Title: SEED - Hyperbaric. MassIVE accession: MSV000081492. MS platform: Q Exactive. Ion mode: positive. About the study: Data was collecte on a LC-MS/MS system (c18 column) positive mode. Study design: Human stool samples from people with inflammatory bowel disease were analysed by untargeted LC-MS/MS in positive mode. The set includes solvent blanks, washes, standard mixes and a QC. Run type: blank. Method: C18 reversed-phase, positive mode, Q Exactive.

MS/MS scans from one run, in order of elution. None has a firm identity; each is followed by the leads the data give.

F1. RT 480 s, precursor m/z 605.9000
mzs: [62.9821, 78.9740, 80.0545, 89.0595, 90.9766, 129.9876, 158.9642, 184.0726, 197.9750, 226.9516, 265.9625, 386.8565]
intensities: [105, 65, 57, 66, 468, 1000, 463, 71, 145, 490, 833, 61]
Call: Reads as inorganic or metal-containing ion.

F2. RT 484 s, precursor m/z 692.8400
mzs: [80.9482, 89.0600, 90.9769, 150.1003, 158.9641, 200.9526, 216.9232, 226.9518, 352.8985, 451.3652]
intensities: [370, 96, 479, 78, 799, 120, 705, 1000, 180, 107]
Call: Reads as inorganic or metal-containing ion.

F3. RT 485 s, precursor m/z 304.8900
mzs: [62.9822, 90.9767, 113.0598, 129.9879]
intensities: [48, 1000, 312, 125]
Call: Reads as inorganic or metal-containing ion.

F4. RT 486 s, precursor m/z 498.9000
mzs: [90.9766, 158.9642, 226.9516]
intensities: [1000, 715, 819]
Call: Likely salt cluster ion: C7H3O10F6Na6+.

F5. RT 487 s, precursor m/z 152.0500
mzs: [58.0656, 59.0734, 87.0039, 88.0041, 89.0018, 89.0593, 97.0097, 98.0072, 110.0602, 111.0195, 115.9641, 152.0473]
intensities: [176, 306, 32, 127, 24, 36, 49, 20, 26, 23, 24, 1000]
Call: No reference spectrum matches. Formula: undetermined.

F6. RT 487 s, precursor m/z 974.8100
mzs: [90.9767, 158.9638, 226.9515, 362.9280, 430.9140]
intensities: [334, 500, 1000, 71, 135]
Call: Likely salt cluster ion: C14H10O24F6Na13+.

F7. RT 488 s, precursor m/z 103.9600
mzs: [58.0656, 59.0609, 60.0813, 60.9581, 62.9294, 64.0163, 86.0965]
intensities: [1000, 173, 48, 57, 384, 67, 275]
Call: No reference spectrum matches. Formula: undetermined.

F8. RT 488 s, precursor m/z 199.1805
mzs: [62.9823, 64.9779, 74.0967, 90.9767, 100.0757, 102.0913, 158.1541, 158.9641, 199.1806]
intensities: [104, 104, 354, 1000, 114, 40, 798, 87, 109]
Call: Best ion formula, uncertain: C11H23N2O+.
Assigned peaks: m/z 199.1806 C11H23N2O+ precursor; m/z 158.1541 C9H20NO+ (loss of C2H3N); m/z 102.0913 C5H12NO+ (loss of C6H11N); m/z 100.0757 C5H10NO+ (loss of C6H13N); m/z 74.0967 C4H12N+ (loss of C7H11NO)
